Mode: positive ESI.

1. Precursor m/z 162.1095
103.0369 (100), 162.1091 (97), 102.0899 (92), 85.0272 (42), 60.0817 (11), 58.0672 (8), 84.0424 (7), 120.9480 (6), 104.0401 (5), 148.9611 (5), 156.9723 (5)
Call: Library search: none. No confident formula. Losses from the precursor: C3H9N to 103.0369. By mass alone: 103.0369 C4H7O3+. RT 0.3 min.

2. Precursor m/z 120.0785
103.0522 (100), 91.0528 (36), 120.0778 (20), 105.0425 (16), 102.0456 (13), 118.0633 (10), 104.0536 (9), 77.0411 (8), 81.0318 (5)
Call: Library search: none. Tentative formulas, best first: C6H11NNa+, score 0.13. Losses from the precursor: NH3 to 103.0522. RT 0.5 min.

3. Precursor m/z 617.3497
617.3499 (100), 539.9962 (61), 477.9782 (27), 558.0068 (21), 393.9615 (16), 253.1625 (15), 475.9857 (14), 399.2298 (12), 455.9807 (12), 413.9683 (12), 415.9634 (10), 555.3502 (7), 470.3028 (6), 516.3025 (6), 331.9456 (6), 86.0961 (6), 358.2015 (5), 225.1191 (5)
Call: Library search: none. No confident formula. By mass alone: 86.0961 C5H12N+. RT 2.8 min.

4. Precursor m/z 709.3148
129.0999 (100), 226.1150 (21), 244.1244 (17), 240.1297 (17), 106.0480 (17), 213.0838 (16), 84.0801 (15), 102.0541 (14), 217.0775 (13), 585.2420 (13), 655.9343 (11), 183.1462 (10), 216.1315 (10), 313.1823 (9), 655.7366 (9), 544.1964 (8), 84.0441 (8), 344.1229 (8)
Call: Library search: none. No confident formula. By mass alone: 106.0480 C3H8NO3+, 102.0541 C4H8NO2+, 84.0801 C5H10N+. RT 2.9 min.

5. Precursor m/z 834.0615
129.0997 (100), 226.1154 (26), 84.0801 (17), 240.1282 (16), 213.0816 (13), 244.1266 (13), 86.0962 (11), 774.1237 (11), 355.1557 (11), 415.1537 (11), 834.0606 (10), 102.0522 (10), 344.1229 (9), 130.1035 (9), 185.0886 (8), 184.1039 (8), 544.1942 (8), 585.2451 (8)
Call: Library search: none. No confident formula. By mass alone: 86.0962 C5H12N+, 84.0801 C5H10N+. RT 3.0 min.

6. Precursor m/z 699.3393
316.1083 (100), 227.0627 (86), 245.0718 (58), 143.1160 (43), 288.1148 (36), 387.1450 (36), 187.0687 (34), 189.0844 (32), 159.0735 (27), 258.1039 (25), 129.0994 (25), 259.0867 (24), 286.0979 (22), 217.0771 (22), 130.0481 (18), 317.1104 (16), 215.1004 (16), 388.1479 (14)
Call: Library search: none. No confident formula. RT 3.0 min.

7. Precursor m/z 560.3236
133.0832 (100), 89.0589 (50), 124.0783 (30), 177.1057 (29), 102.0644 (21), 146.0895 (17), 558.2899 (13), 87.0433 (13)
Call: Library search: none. No confident formula. By mass alone: 102.0644 C3H8N3O+, 89.0589 C4H9O2+, 87.0433 C4H7O2+. RT 3.9 min.

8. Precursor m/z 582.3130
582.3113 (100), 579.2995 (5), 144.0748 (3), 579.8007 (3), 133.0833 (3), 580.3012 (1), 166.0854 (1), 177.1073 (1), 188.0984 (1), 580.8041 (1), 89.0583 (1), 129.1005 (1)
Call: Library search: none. No confident formula. By mass alone: 89.0583 C4H9O2+. RT 3.9 min.

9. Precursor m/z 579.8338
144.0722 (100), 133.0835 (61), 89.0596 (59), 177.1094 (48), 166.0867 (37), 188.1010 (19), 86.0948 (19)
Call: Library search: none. No confident formula. By mass alone: 89.0596 C4H9O2+, 86.0948 C5H12N+. RT 4.0 min.

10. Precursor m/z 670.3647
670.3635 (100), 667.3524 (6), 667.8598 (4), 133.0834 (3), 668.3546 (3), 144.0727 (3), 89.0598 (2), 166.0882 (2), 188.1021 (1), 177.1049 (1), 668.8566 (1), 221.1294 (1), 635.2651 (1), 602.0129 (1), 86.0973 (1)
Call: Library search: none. No confident formula. By mass alone: 89.0598 C4H9O2+, 86.0973 C5H12N+. RT 4.1 min.

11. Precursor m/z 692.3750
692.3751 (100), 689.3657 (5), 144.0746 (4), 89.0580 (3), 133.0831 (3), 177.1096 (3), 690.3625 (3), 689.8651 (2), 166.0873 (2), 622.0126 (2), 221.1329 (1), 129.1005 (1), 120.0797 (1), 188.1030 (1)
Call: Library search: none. No confident formula. By mass alone: 89.0580 C4H9O2+. RT 4.1 min.

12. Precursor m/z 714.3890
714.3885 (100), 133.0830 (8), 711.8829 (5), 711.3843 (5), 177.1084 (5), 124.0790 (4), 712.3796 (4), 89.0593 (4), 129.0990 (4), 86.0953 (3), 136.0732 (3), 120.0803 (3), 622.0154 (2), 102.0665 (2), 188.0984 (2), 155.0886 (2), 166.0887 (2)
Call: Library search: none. No confident formula. By mass alone: 89.0593 C4H9O2+, 86.0953 C5H12N+. RT 4.1 min.

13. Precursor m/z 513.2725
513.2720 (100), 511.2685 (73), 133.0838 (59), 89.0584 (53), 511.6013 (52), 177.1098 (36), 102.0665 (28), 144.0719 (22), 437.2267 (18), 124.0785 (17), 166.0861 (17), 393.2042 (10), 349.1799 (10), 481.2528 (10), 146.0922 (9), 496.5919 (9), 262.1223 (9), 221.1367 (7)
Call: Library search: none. No confident formula. By mass alone: 89.0584 C4H9O2+. RT 4.2 min.

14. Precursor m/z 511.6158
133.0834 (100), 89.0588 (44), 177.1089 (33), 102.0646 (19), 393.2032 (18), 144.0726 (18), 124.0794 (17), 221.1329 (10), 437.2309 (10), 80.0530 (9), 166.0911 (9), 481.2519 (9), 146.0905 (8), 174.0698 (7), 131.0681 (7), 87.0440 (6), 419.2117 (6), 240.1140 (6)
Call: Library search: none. No confident formula. By mass alone: 89.0588 C4H9O2+, 87.0440 C4H7O2+. RT 4.2 min.

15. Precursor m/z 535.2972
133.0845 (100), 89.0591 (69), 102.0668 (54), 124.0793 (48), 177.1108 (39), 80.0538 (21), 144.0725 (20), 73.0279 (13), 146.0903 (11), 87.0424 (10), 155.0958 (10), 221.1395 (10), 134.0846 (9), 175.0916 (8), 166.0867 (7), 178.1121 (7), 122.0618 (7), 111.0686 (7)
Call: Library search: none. No confident formula. By mass alone: 89.0591 C4H9O2+, 87.0424 C4H7O2+, 73.0279 C3H5O2+. RT 4.3 min.

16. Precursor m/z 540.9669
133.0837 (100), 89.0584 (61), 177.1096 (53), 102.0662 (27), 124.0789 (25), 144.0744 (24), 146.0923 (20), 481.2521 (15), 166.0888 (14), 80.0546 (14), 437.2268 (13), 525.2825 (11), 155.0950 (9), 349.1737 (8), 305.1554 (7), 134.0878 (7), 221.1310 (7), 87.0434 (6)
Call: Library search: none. No confident formula. By mass alone: 89.0584 C4H9O2+, 87.0434 C4H7O2+. RT 4.3 min.

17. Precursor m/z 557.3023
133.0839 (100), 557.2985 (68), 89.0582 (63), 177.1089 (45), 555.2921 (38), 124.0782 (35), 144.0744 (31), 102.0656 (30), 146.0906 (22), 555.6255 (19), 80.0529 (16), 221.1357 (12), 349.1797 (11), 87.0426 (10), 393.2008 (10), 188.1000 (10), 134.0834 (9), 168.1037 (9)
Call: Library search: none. No confident formula. By mass alone: 89.0582 C4H9O2+, 87.0426 C4H7O2+. RT 4.3 min.

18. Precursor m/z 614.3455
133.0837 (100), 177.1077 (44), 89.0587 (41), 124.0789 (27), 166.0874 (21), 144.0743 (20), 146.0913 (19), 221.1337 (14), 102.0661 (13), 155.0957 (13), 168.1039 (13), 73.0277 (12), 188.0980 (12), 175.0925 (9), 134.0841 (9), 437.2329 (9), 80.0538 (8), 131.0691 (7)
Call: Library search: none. No confident formula. By mass alone: 89.0587 C4H9O2+, 73.0277 C3H5O2+. RT 4.4 min.

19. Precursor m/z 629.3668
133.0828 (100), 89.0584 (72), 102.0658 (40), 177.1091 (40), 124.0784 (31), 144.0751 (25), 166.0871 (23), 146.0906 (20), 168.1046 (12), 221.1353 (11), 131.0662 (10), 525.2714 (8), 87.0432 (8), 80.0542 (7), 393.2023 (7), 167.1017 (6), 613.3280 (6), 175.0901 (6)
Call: Best ion formula, uncertain: C29H57O14+. A better scan would help confirm this. Much of the strong signal is not assigned to this ion. RT 4.4 min.

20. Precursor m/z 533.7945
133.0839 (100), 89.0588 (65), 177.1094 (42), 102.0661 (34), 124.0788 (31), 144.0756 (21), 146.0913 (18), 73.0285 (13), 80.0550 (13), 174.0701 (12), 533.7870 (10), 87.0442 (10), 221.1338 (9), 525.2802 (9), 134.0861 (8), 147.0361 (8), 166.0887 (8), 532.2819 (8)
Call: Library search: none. No confident formula. By mass alone: 89.0588 C4H9O2+, 87.0442 C4H7O2+, 73.0285 C3H5O2+. RT 4.5 min.

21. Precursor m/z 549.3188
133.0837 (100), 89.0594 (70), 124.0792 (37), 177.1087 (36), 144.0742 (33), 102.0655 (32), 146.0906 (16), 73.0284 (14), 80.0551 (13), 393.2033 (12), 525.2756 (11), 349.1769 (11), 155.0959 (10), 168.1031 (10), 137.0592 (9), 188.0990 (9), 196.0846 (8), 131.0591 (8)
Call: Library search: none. No confident formula. By mass alone: 89.0594 C4H9O2+, 73.0284 C3H5O2+. RT 4.5 min.

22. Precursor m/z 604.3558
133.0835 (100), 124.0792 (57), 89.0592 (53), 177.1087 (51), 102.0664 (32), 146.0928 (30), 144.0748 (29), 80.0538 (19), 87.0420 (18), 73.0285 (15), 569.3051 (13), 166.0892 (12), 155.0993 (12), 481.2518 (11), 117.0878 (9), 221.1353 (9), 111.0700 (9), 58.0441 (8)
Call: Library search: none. No confident formula. By mass alone: 89.0592 C4H9O2+, 73.0285 C3H5O2+. RT 4.6 min.

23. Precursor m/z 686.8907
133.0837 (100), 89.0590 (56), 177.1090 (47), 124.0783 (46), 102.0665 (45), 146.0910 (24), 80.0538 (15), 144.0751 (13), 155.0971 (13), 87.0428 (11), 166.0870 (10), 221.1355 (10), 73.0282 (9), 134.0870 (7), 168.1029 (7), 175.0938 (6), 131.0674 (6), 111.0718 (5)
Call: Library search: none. No confident formula. By mass alone: 89.0590 C4H9O2+, 87.0428 C4H7O2+, 73.0282 C3H5O2+. RT 4.7 min.

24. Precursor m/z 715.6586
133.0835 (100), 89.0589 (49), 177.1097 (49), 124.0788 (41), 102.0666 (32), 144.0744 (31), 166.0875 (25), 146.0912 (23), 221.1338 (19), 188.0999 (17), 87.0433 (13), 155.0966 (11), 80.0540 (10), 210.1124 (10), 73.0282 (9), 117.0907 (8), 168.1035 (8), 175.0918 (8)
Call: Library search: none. No confident formula. By mass alone: 89.0589 C4H9O2+, 87.0433 C4H7O2+, 73.0282 C3H5O2+. RT 4.7 min.

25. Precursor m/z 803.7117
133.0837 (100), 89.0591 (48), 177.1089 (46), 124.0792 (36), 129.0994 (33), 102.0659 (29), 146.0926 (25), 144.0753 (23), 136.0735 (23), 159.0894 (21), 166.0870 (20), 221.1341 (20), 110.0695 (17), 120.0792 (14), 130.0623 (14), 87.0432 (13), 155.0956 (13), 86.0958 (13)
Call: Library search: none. No confident formula. By mass alone: 89.0591 C4H9O2+, 87.0432 C4H7O2+, 86.0958 C5H12N+. RT 4.8 min.

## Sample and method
Organism or sample type: Homo sapiens
Acquired on: impact
Material: intestinal biopsy
Clinical group: inflammatory bowel disease
MassIVE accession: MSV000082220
